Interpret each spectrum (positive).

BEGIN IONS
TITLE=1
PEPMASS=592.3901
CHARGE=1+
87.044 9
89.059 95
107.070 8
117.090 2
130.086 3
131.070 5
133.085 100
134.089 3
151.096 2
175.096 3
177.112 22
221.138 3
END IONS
Likely formula C26H54O13 ([M+NH4]+, ion C26H58NO13+). Likely class: Organooxygen compounds. (p = 0.77). RT 4.0 min.
Possible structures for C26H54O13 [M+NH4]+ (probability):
0.43 CCOCCOCCOCCOCCOCCOCCOCCOCCOCCOCCOCCOCCO
0.05 OCCOCCOCCOCCOCCOCCCCOCCOCCOCCOCCOCCOCCO
0.52 something else
Peaks:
87.044 C4H7O2+
89.059 C4H9O2+
107.070 C4H11O3+
131.070 C6H11O3+
133.085 C6H13O3+
177.112 C8H17O4+

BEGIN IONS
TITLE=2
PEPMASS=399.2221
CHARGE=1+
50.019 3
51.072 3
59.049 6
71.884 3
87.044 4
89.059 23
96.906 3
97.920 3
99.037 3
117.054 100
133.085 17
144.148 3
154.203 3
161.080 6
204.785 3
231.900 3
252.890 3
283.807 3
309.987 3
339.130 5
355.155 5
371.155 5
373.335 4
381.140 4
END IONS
[M+H]+ of C17H34O10; best candidate, uncertain: O=C(O)CCOCCOCCOCCOCCOCCOCCOCCO. This scan alone may not settle the call. (p = 0.54). RT 3.9 min.
Possible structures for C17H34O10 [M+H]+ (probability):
0.54 O=C(O)CCOCCOCCOCCOCCOCCOCCOCCO
0.03 COC(=O)COCCOCCOCCOCCOCCOCCOCCO
0.43 something else
Peaks:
59.049 C3H7O+
89.059 C4H9O2+
117.054 C5H9O3+
133.085 C6H13O3+
161.080 C7H13O4+

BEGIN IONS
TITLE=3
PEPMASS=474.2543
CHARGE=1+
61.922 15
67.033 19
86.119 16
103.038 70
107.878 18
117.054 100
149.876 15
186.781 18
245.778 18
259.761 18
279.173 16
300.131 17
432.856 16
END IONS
The ion is C19H40NO12+. This scan alone may not settle the call. RT 4.2 min.

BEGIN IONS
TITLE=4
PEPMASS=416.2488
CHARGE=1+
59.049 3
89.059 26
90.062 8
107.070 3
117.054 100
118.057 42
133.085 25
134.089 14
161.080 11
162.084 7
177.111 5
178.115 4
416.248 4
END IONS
[M+NH4]+ of C17H34O10; best candidate, uncertain: COC(=O)COCCOCCOCCOCCOCCOCCOCCO. Likely class: Carboxylic acids and derivatives. (p = 0.68). RT 3.9 min.
Possible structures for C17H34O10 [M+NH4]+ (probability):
0.68 COC(=O)COCCOCCOCCOCCOCCOCCOCCO
0.04 O=C(O)CCOCCOCCOCCOCCOCCOCCOCCO
0.28 something else
Peaks:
89.059 C4H9O2+
117.054 C5H9O3+
133.085 C6H13O3+
161.080 C7H13O4+
177.111 C8H17O4+
416.248 precursor

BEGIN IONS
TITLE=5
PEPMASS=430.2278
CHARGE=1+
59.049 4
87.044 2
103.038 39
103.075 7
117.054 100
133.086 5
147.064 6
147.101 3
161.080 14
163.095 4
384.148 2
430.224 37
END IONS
[M+NH4]+ of C17H32O11, probably COC(=O)COCCOCCOCCOCCOCCOCCOCC(=O)O. Likely class: Carboxylic acids and derivatives. (p = 0.73). RT 4.0 min.
Possible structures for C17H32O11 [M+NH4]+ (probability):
0.73 COC(=O)COCCOCCOCCOCCOCCOCCOCC(=O)O
0.27 something else
Peaks:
103.038 C4H7O3+
103.075 C5H11O2+
117.054 C5H9O3+
133.086 C6H13O3+
147.064 C6H11O4+
161.080 C7H13O4+
430.224 precursor

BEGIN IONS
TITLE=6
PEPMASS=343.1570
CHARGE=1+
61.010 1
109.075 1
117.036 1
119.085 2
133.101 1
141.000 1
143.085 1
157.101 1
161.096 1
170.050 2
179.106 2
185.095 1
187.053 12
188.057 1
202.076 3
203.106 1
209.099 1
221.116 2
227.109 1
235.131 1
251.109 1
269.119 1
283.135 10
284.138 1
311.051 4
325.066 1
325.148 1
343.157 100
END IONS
Neutral losses: C2H4O2 to 283.135. Fragments with one fitting formula: 157.101 C12H13+, 133.101 C10H13+, 119.085 C9H11+, 109.075 C6H9N2+. No formula scored well. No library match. RT 3.8 min.

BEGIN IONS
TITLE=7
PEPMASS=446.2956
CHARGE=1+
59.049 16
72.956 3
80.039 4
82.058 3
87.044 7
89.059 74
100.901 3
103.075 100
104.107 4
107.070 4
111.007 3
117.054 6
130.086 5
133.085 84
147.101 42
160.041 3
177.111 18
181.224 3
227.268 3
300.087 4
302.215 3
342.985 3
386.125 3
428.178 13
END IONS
[M+NH4]+ of C19H40O10, probably nonaethylene glycol monomethyl ether, COCCOCCOCCOCCOCCOCCOCCOCCOCCO. Likely class: Organooxygen compounds. (p = 0.72). RT 4.1 min.
Possible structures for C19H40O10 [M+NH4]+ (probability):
0.72 nonaethylene glycol monomethyl ether, COCCOCCOCCOCCOCCOCCOCCOCCOCCO
0.28 something else
Peaks:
59.049 C3H7O+
87.044 C4H7O2+
89.059 C4H9O2+
103.075 C5H11O2+
117.054 C5H9O3+
133.085 C6H13O3+
147.101 C7H15O3+
177.111 C8H17O4+

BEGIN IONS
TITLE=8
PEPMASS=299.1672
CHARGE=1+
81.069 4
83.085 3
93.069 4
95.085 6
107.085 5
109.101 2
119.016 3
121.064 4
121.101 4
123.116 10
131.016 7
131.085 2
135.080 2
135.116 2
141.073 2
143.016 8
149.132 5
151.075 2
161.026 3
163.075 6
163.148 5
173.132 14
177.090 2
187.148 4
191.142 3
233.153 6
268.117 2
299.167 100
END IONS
Tentative composition C16H27O3S+. (p = 0.75). RT 3.8 min.
Peaks:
81.069 C6H9+
83.085 C6H11+
93.069 C7H9+
95.085 C7H11+
107.085 C8H11+
109.101 C8H13+
119.016 C4H7O2S+
121.064 C8H9O+
121.101 C9H13+
123.116 C9H15+
131.016 C5H7O2S+
131.085 C10H11+
135.080 C9H11O+
135.116 C10H15+
141.073 C8H13S+
143.016 C6H7O2S+
149.132 C11H17+
151.075 C9H11O2+
161.026 C6H9O3S+
163.075 C10H11O2+
163.148 C12H19+
173.132 C13H17+
177.090 C11H13O2+
187.148 C14H19+
191.142 C13H19O+
233.153 C15H21O2+ (loss of CH6OS)
299.167 precursor

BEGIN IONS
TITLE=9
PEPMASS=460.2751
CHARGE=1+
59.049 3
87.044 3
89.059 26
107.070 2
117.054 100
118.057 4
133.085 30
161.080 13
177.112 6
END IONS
[M+NH4]+ of C19H38O11, probably COC(=O)COCCOCCOCCOCCOCCOCCOCCOCCO. Likely class: Carboxylic acids and derivatives. (p = 0.74). RT 4.1 min.
Possible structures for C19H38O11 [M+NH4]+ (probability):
0.74 COC(=O)COCCOCCOCCOCCOCCOCCOCCOCCO
0.05 O=C(O)CCOCCOCCOCCOCCOCCOCCOCCOCCO
0.21 something else
Peaks:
89.059 C4H9O2+
117.054 C5H9O3+
133.085 C6H13O3+
161.080 C7H13O4+
177.112 C8H17O4+

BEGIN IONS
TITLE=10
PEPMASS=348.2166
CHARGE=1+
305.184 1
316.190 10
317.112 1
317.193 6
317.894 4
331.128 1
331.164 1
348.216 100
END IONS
Tentative composition C20H30NO4+. (p = 0.74). RT 4.2 min.
Peaks:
316.190 C19H26NO3+ (loss of CH4O)
348.216 precursor

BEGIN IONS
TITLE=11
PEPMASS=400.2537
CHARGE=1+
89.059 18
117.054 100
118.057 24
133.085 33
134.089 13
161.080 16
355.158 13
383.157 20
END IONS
Likely formula C17H34O9 ([M+NH4]+, ion C17H38NO9+). Likely class: Carboxylic acids and derivatives. (p = 0.84). RT 3.7 min.
Possible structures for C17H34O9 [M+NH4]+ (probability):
0.50 CCOCCOCCOCCOCCOCCOCCOCC(=O)OC
0.14 CCOC(=O)CCOCCOCCOCCOCCOCCOCCO
0.36 something else
Peaks:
89.059 C4H9O2+
117.054 C5H9O3+
133.085 C6H13O3+
161.080 C7H13O4+

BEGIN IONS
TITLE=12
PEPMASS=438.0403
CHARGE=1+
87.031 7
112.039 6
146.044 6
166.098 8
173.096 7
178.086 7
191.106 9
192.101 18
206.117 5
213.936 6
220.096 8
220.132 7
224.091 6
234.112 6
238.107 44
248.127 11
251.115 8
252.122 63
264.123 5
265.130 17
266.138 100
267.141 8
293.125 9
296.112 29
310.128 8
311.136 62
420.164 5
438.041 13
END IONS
Fragments with one fitting formula: 146.044 C5H8NO4+, 112.039 C5H6NO2+. No formula scored well. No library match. RT 3.7 min.

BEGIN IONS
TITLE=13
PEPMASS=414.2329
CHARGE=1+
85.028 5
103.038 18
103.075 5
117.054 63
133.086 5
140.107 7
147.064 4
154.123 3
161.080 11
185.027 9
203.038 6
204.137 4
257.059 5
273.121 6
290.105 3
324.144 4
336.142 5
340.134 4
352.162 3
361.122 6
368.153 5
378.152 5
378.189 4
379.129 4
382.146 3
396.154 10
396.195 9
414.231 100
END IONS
Likely formula C17H32O10 ([M+NH4]+, ion C17H36NO10+). Likely class: Carboxylic acids and derivatives. This scan alone may not settle the call. (p = 0.89). RT 3.8 min.
Possible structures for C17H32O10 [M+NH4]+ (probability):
0.16 COC(=O)CCOCCOCCOCCOCCOCCOCC(=O)OC
0.07 COC(=O)CCOCCOCCOCCOCCOCCOCCC(=O)O
0.07 CCOC(=O)COCCOCCOCCOCCOCCOCC(=O)OC (in silico)
0.70 something else
Peaks:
85.028 C4H5O2+
103.038 C4H7O3+
103.075 C5H11O2+
117.054 C5H9O3+
133.086 C6H13O3+
147.064 C6H11O4+
161.080 C7H13O4+
204.137 C13H18NO+
414.231 precursor

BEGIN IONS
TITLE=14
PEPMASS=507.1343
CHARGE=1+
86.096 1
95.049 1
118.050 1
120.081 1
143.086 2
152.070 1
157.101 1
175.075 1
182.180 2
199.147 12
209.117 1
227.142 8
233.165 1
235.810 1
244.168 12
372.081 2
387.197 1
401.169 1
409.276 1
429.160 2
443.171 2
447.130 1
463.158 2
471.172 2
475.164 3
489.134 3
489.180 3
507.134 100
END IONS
Fragments with one fitting formula: 152.070 C8H10NO2+, 120.081 C8H10N+, 95.049 C6H7O+, 86.096 C5H12N+. No formula scored well. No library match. RT 4.1 min.

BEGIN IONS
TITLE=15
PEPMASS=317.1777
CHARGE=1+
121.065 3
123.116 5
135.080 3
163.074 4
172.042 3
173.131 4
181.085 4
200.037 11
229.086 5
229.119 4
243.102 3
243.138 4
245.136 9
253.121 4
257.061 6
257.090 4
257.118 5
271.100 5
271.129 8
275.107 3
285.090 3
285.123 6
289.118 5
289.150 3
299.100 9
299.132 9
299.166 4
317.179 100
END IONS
Neutral losses: H2O to 299.166. Fragments with one fitting formula: 173.131 C13H17+, 123.116 C9H15+. No formula scored well. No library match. RT 3.8 min.

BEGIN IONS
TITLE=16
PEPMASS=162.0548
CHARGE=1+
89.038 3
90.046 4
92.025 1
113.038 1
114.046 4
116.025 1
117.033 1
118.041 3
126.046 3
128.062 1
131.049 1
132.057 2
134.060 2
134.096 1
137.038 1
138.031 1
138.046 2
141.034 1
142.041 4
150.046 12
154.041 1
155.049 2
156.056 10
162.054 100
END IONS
The ion is C9H8NO2+. RT 3.9 min.

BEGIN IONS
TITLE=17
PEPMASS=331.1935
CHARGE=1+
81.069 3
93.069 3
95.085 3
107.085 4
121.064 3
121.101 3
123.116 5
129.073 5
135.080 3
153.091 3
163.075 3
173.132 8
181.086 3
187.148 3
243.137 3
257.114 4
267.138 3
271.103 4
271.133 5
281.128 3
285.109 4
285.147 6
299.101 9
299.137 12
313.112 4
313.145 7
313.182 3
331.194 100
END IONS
Neutral losses: H2O to 313.182. Fragments with one fitting formula: 173.132 C13H17+, 123.116 C9H15+, 121.101 C9H13+, 121.064 C8H9O+, 107.085 C8H11+, 95.085 C7H11+, 93.069 C7H9+, 81.069 C6H9+. No formula scored well. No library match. RT 4.3 min.

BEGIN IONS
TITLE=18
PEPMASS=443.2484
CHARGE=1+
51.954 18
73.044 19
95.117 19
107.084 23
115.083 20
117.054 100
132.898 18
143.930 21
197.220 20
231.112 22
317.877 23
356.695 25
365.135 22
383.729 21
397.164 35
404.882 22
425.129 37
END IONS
Tentative composition C19H39O11+. This scan alone may not settle the call. RT 4.1 min.

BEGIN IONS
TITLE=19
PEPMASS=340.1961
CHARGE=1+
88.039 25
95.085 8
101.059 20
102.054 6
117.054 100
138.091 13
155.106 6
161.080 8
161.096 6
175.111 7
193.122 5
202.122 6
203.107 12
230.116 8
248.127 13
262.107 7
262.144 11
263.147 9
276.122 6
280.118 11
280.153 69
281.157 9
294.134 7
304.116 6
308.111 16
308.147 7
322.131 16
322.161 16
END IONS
Tentative composition C14H30NO8+. (p = 0.81). RT 4.0 min.
Peaks:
95.085 C7H11+
101.059 C5H9O2+
117.054 C5H9O3+
155.106 C9H15O2+
161.080 C7H13O4+
161.096 C11H13O+
175.111 C12H15O+
193.122 C12H17O2+
263.147 C12H23O6+ (loss of C2H7NO2)

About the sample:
Source given for the study: environmental samples
MS platform: LTQ Orbitrap Elite
Preparation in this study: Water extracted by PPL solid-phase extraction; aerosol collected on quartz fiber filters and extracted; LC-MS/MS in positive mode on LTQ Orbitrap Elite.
Material: seawater or river water
Method: LC-MS/MS positive mode, LTQ Orbitrap Elite
Extract: PPL solid-phase extraction
Site: Imperial Beach
Latitude and longitude as deposited: 32.58 N, 117.14 W
Setting: pier ocean water
Data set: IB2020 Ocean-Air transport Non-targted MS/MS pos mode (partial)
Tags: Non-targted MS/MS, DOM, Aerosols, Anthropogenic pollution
